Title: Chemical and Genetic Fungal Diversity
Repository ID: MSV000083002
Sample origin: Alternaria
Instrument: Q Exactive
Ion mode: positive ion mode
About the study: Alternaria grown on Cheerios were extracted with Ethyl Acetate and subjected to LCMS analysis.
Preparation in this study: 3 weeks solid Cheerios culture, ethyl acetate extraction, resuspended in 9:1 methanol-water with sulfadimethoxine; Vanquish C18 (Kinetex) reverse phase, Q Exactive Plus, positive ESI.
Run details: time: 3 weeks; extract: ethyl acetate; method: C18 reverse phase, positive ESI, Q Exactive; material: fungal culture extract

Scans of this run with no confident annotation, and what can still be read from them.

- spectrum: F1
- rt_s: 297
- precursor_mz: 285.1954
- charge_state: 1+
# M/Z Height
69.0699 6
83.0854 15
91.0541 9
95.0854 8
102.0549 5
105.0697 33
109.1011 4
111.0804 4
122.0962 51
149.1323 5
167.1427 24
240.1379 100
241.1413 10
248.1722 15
Neutral losses: C2H7N to 240.1379. Tentative composition C18H25N2O+.

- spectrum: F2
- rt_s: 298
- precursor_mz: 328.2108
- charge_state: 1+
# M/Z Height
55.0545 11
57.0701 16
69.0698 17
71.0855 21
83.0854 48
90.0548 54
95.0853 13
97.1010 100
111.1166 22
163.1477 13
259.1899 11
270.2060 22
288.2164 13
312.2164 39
The ion is C17H30NO5+. This scan alone may not settle the call.

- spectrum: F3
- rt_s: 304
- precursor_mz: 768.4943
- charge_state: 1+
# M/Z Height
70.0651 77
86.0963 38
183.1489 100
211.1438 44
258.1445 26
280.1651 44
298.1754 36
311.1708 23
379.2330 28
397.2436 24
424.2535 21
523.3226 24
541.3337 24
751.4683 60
Neutral losses: NH3 to 751.4683. By mass alone: 86.0963 C5H12N+, 70.0651 C4H8N+. Commonly read as 86.0963 (leucine or isoleucine immonium), 70.0651 (proline immonium), though other structures fit.

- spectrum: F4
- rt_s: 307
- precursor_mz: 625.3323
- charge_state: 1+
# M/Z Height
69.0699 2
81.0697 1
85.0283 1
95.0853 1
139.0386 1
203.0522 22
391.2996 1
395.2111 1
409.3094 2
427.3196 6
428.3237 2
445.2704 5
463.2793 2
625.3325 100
Neutral losses: C6H12O6 to 445.2704. Tentative composition C34H50NaO9+.

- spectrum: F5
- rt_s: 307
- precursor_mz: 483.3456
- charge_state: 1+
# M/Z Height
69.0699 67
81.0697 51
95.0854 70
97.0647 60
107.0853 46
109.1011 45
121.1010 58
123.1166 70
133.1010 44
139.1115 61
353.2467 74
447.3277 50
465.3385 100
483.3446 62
The ion is C31H47O4+.

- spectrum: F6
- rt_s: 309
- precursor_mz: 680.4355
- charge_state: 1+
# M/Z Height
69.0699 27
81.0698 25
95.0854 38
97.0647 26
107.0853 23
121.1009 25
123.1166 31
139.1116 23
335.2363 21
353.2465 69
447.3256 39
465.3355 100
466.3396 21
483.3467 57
By mass alone: 139.1116 C9H15O+, 123.1166 C9H15+, 121.1009 C9H13+, 107.0853 C8H11+, 97.0647 C6H9O+, 95.0854 C7H11+, 81.0698 C6H9+, 69.0699 C5H9+.

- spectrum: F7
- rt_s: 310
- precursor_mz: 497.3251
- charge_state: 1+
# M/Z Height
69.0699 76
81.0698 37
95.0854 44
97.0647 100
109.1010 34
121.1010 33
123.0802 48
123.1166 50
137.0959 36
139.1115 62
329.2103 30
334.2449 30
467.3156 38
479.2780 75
Neutral losses: CH2O to 467.3156. Tentative composition C31H45O5+.

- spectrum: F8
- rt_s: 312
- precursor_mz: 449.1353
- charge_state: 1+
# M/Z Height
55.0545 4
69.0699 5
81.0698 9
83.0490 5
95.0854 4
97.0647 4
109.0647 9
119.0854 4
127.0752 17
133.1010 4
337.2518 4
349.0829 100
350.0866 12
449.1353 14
By mass alone: 127.0752 C7H11O2+, 109.0647 C7H9O+, 81.0698 C6H9+. Formula candidates: C23H26ClO7+ (score 0.16, explains 90%).

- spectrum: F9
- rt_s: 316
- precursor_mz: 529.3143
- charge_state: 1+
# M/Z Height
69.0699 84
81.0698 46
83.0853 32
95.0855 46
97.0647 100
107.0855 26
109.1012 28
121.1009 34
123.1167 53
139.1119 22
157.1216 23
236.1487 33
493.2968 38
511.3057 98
By mass alone: 123.1167 C9H15+, 121.1009 C9H13+, 109.1012 C8H13+, 97.0647 C6H9O+, 95.0855 C7H11+, 83.0853 C6H11+, 81.0698 C6H9+, 69.0699 C5H9+.

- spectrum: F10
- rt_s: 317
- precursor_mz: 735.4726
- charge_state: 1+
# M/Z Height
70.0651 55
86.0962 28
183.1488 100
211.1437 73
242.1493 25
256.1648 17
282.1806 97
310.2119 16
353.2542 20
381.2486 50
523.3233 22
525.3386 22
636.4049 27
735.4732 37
By mass alone: 86.0962 C5H12N+, 70.0651 C4H8N+. Commonly read as 86.0962 (leucine or isoleucine immonium), 70.0651 (proline immonium), though other structures fit.

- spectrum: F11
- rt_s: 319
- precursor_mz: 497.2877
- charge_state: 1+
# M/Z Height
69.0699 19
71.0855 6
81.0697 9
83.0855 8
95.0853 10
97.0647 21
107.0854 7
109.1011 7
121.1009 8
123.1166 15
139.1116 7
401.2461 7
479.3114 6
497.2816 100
By mass alone: 123.1166 C9H15+, 121.1009 C9H13+, 107.0854 C8H11+, 97.0647 C6H9O+, 95.0853 C7H11+, 83.0855 C6H11+, 81.0697 C6H9+, 69.0699 C5H9+. Formula candidates: C30H41O6+ (score 0.32, explains 88%).

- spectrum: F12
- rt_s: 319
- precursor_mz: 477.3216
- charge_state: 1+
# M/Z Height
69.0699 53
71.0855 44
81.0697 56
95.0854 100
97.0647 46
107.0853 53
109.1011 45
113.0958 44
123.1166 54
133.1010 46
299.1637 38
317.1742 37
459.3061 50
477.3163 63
By mass alone: 133.1010 C10H13+, 123.1166 C9H15+, 109.1011 C8H13+, 107.0853 C8H11+, 97.0647 C6H9O+, 95.0854 C7H11+, 81.0697 C6H9+, 69.0699 C5H9+. Formula candidates: C28H45O6+ (score 0.15, explains 82%); C29H41N4O2+ (score 0.08, explains 81%). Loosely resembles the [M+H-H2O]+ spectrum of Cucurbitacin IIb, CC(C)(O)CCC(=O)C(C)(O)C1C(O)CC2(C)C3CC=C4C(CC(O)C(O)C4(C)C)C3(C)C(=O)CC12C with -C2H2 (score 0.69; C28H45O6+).

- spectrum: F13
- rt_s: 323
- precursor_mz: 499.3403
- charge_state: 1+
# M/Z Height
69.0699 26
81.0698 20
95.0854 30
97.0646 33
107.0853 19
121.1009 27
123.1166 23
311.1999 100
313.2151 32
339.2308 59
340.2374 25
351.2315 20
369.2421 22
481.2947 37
Tentative composition C31H47O5+.
Structure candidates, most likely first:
Fusidic acid, CC(=O)OC1CC2(C)C(CC(O)C3C4(C)CCC(O)C(C)C4CCC32C)C1=C(CCC=C(C)C)C(=O)O as [M+H-H2O]+ 7%
CC(=O)OC1CC2(C)C(CC=C3C4(C)CCC(O)C(C)C4CCC32C)C1=C(CCC=C(C)C)C(=O)O as [M+H]+ 3%
other 90%

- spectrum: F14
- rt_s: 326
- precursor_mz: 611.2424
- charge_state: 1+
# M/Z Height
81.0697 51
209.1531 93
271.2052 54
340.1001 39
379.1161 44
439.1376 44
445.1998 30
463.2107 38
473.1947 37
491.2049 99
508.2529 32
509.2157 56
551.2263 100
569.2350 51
By mass alone: 81.0697 C6H9+.

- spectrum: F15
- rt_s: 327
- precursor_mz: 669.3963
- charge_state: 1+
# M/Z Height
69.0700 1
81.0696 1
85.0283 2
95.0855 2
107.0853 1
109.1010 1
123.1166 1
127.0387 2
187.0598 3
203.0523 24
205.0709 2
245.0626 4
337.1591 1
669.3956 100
Tentative composition C37H58NaO9+.
Structure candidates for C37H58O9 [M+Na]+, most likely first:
COC(C=C(C)C)CC(C)C1CCC2(C)C3C=CC45OC(=O)C3(CCC12C)C4CCC(OC1OC(CO)C(O)C(O)C1O)C5(C)C 9%
Laetiposide D, C=C(CCC(C(=O)O)C1CCC2(C)C3=C(CCC12C)C1(C)CCC(=O)C(C)(C)C1CC3OC1OC(CO)C(O)C(O)C1O)C(C)C 5%
COC(C)(C)C=CCC(C)C1CCC2(C)C3C=CC45OC(=O)C3(CCC12C)C4CCC(OC1OC(CO)C(O)C(O)C1O)C5(C)C 4%
COC(C)(C)C=CCC(C)C1CCC2(C)C1CCC13C(=O)OC4(C=CC21C)C3CCC(OC1OC(CO)C(O)C(O)C1O)C4(C)C 4%
other 78%

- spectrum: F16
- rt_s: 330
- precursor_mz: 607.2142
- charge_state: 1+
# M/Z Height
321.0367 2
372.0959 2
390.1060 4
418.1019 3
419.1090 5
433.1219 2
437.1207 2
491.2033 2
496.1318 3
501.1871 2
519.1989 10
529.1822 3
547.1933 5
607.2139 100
Neutral losses: C2H4O2 to 547.1933. Ion C31H36NaO11+, likely [M+Na]+ of C31H36O11; structure open.

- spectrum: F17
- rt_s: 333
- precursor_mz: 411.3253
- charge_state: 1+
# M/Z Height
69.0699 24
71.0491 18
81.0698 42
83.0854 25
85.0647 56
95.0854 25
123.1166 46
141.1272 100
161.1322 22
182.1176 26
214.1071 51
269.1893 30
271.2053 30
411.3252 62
Tentative composition C28H43O2+.

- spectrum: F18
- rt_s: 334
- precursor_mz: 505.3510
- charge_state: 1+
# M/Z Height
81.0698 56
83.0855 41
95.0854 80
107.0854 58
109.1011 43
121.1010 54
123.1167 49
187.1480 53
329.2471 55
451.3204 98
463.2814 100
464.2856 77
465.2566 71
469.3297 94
Neutral losses: 2 H2O to 469.3297, 3 H2O to 451.3204. Ion C30H49O6+, likely [M+H]+ of C30H48O6; structure open.

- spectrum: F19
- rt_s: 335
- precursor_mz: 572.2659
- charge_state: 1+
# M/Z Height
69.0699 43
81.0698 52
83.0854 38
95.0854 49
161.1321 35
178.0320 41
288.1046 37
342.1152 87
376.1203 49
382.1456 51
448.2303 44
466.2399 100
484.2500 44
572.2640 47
By mass alone: 161.1321 C12H17+, 95.0854 C7H11+, 83.0854 C6H11+, 81.0698 C6H9+, 69.0699 C5H9+. Formula candidates: C25H43NNaO12+ (score 0.25, explains 100%); C31H42NO7S+ (score 0.18, explains 96%).

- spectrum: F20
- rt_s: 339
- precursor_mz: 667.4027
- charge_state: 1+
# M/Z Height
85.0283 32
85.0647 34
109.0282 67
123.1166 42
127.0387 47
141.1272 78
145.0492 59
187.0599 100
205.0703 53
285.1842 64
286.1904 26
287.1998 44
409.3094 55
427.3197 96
Tentative composition C36H59O11+.

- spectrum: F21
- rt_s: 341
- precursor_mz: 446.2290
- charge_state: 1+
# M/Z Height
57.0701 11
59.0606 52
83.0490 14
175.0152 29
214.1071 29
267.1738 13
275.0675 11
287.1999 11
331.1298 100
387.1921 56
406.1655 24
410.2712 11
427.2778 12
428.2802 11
By mass alone: 83.0490 C5H7O+, 59.0606 C2H7N2+, 57.0701 C4H9+.

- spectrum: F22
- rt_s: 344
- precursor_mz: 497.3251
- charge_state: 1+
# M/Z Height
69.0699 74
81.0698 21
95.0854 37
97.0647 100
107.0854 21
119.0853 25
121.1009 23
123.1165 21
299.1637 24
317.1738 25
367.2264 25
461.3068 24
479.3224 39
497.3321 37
Tentative composition C31H45O5+.

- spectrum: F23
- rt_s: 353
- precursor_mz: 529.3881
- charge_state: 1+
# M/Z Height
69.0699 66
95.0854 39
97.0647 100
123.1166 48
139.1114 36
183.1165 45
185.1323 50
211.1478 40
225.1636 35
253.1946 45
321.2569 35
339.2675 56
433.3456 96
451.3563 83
Ion C33H53O5+, likely [M+H]+ of C33H52O5; structure open.

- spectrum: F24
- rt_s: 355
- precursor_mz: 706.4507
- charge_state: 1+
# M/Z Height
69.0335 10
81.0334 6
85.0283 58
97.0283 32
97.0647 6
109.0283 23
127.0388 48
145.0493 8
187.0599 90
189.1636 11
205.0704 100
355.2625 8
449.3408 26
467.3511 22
Ion C39H64NO10+, likely [M+NH4]+ of C39H60O10; structure open. Likely class: Prenol lipids.
Structure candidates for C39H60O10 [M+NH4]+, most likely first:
Daedaleaside d, C=C(CCC(C(=O)OC1OC(CO)C(O)C(O)C1O)C1C(OC(C)=O)CC2(C)C3=C(CCC12C)C1(C)CCC(=O)C(C)(C)C1CC3)C(C)C 21%
other 79%

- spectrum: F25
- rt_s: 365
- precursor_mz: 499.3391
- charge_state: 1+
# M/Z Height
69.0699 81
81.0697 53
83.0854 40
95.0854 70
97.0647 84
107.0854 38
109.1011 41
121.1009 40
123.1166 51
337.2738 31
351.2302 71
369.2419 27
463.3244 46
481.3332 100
By mass alone: 123.1166 C9H15+, 121.1009 C9H13+, 109.1011 C8H13+, 97.0647 C6H9O+, 95.0854 C7H11+, 83.0854 C6H11+, 81.0697 C6H9+, 69.0699 C5H9+.

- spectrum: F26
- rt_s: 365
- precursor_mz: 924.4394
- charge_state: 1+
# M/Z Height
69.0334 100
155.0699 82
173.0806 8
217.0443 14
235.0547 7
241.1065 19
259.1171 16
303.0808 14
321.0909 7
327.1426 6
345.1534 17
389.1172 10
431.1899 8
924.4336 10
By mass alone: 173.0806 C8H13O4+, 155.0699 C8H11O3+, 69.0334 C4H5O+.

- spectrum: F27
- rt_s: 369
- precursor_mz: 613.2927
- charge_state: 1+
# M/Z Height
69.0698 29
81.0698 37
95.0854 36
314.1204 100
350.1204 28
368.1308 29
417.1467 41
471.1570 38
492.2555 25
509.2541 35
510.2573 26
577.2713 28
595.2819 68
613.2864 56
Neutral losses: H2O to 595.2819, 2 H2O to 577.2713. By mass alone: 95.0854 C7H11+, 81.0698 C6H9+, 69.0698 C5H9+. Formula candidates: C33H45N2O7S+ (score 0.24, explains 95%).

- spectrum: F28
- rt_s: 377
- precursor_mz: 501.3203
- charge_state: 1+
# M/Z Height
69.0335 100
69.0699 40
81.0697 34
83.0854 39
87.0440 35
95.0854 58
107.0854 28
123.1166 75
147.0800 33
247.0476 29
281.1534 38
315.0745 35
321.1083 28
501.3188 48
Tentative composition C30H45O6+.

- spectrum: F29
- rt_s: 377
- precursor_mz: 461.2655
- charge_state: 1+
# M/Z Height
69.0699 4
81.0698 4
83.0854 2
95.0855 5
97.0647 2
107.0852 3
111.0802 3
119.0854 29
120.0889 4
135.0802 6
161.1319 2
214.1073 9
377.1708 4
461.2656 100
Tentative composition C23H42O7P+. This ion alone may not settle the call.
